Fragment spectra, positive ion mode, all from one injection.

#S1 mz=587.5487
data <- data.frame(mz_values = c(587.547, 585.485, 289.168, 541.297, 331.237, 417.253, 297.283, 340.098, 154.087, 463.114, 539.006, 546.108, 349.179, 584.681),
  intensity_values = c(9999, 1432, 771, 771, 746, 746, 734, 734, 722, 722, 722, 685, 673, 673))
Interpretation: Ion formula C36H72N2NaO2+; adduct and structure open. Another ion of the same compound would help confirm this. Retention 10.7 min.

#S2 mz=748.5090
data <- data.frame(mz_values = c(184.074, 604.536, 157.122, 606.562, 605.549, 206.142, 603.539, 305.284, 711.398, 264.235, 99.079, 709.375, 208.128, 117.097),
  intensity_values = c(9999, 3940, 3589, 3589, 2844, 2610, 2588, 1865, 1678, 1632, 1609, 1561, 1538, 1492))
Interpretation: Best ion formula, uncertain: C39H75NO10P+. This scan alone may not settle the call. Retention 10.7 min.

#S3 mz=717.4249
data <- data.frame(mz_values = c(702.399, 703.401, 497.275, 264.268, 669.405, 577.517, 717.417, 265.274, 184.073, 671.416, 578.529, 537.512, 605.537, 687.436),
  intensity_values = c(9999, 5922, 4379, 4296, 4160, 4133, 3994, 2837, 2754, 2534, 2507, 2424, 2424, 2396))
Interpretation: Mass differences fit CH2O2 to 671.416. Retention 10.7 min.

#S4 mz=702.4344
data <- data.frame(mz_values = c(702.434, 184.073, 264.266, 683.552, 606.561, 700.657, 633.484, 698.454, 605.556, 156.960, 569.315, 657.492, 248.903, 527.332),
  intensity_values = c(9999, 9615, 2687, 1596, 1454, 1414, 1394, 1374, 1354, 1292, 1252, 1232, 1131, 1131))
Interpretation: A weak lead: PS 30:3, C36H64NO10P, [M+H]+. Retention 10.9 min.

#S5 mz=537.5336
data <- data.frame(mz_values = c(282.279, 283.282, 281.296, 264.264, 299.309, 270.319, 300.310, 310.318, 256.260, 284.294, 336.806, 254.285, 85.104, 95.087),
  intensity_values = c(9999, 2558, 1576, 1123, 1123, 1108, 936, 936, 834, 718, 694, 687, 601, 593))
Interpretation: Ion C34H69N2O2+, likely [M+H]+ of C34H68N2O2; structure open. This scan alone may not settle the call. Retention 10.9 min.
Chance of each structure for C34H68N2O2 [M+H]+: 0.15 N-[2-(hexadecanoylamino)ethyl]hexadecanamide, CCCCCCCCCCCCCCCC(=O)NCCNC(=O)CCCCCCCCCCCCCCC; 0.03 2-hexyl-N-[2-(2-hexyldecanoylamino)ethyl]decanamide, CCCCCCCCC(CCCCCC)C(=O)NCCNC(=O)C(CCCCCC)CCCCCCCC; 0.82 other
Peak assignments: m/z 284.294 C18H38NO+; m/z 282.279 C18H36NO+; m/z 281.296 C18H37N2+; m/z 254.285 C17H36N+

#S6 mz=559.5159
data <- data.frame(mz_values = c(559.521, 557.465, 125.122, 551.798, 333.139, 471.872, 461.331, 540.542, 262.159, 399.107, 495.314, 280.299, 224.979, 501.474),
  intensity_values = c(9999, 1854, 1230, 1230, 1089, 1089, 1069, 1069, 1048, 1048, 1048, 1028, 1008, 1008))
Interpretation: Best ion formula, uncertain: C34H68N2NaO2+. Another ion of the same compound would help confirm this. Retention 11.0 min.

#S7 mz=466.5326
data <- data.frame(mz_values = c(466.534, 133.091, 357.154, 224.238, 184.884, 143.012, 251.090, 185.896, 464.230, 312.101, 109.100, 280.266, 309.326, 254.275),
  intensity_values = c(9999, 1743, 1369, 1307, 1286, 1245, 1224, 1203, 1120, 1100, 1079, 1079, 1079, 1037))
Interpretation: Best ion formula, uncertain: C32H68N+. This scan alone may not settle the call. Some main peaks are unassigned, so the spectrum may be mixed. Retention 11.0 min.

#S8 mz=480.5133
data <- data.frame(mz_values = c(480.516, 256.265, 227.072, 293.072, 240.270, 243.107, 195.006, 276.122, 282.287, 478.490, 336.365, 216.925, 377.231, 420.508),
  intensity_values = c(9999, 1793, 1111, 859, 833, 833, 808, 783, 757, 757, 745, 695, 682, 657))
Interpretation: Best ion formula, uncertain: C32H66NO+. Retention 11.1 min.

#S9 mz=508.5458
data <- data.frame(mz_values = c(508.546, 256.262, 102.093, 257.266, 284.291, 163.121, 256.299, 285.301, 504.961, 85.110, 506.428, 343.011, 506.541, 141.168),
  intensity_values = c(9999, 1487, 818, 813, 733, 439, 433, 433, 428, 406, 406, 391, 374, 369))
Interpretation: Best ion formula, uncertain: C34H70NO+. Retention 11.1 min.

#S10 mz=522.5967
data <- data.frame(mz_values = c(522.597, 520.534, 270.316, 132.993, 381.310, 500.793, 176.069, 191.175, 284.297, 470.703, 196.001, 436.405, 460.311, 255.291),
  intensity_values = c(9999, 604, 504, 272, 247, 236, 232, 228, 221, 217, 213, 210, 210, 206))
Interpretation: Best ion formula, uncertain: C36H76N+. Retention 11.2 min.

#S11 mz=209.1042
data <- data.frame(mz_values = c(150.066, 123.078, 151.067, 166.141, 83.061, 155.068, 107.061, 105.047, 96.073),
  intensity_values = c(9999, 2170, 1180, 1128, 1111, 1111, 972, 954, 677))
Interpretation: Best ion formula, uncertain: C9H13N4O2+. Retention 11.4 min.
Peak assignments: m/z 150.066 C7H8N3O+ (loss of C2H5NO); m/z 107.061 C6H7N2+; m/z 83.061 C4H7N2+

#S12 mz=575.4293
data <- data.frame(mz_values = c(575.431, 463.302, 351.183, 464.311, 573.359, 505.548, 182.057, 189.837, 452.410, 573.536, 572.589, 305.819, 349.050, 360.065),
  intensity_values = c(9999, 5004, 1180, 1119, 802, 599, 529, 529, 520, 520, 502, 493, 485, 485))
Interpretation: Best ion formula, uncertain: C33H60NaO6+. Retention 11.6 min.
Peak assignments: m/z 575.431 C33H60NaO6+ precursor; m/z 463.302 C25H44NaO6+

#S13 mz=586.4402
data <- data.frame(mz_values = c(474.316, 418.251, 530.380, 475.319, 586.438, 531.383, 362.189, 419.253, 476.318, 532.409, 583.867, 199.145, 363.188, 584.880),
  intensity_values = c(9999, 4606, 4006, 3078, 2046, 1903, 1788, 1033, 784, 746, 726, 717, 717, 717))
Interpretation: Best ion formula, uncertain: C38H56N3O2+. This scan alone may not settle the call. Retention 11.7 min.

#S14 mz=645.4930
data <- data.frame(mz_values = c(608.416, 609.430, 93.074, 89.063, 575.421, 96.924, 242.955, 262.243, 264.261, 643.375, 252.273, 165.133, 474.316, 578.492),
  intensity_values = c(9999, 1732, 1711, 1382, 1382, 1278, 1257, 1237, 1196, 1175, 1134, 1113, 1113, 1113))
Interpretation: Best ion formula, uncertain: C35H70N2O6P+. This scan alone may not settle the call. Some main peaks are unassigned, so the spectrum may be mixed. Retention 11.8 min.

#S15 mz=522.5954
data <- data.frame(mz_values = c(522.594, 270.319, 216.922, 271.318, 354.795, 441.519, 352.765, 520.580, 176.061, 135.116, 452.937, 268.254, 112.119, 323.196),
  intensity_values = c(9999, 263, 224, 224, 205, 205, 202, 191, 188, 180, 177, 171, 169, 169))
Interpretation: Best ion formula, uncertain: C36H76N+. This scan alone may not settle the call. Retention 11.8 min.

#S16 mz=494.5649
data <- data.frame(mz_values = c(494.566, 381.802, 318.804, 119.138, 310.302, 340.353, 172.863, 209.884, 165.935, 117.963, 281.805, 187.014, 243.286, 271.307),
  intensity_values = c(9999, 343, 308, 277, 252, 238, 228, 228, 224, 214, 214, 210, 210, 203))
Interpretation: Best ion formula, uncertain: C34H72N+. This scan alone may not settle the call. Retention 12.3 min.

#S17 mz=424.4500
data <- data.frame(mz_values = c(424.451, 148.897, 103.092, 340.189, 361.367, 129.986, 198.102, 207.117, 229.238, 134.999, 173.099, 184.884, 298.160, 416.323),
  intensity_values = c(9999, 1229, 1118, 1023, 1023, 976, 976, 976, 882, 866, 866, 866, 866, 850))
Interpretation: Best ion formula, uncertain: C28H58NO+. This scan alone may not settle the call. Retention 12.4 min.

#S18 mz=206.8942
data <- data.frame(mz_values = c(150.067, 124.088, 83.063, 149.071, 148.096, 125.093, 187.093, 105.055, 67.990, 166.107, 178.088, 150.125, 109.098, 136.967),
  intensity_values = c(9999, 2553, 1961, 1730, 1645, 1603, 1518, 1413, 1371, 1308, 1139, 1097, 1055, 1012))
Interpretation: Unassigned. Retention 12.5 min.

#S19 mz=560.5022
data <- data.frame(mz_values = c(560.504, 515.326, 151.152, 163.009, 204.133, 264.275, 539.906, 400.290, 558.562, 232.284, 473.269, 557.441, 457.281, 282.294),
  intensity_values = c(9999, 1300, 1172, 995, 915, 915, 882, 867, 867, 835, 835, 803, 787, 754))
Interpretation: Ion formula C34H67NNaO3+; adduct and structure open. Another ion of the same compound would help confirm this. Retention 12.6 min.

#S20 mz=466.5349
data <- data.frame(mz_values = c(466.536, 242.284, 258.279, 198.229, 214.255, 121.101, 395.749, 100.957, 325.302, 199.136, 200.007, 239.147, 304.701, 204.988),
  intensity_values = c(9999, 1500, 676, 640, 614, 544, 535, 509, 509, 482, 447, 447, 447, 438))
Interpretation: Best ion formula, uncertain: C32H68N+. Retention 12.6 min.

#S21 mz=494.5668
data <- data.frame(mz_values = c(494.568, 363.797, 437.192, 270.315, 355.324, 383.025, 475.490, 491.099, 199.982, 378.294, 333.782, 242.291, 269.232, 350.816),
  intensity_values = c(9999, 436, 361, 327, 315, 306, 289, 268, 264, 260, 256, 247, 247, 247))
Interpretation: Best ion formula, uncertain: C34H72N+. This scan alone may not settle the call. Retention 12.8 min.

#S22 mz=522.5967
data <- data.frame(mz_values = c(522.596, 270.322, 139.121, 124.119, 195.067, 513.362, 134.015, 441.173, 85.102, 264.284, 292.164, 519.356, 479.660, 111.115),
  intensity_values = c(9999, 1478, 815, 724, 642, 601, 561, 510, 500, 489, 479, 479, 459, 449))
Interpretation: Best ion formula, uncertain: C36H76N+. Retention 12.9 min.

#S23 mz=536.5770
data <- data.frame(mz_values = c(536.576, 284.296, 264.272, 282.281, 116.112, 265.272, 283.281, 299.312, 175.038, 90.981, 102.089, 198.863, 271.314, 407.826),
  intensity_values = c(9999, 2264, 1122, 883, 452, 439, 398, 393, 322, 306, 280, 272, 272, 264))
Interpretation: Best ion formula, uncertain: C36H74NO+. Retention 13.0 min.

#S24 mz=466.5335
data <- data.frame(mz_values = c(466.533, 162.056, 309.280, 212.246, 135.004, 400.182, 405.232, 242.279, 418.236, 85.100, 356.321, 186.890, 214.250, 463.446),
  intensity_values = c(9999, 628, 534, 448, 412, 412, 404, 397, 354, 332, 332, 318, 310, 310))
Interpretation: Best ion formula, uncertain: C32H68N+. This scan alone may not settle the call. Retention 13.1 min.

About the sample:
Source given for the study: Homo sapiens
Instrument: maXis
Preparation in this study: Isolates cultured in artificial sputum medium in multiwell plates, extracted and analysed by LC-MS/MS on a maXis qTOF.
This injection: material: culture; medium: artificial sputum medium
Project: CF Strains ASM Media
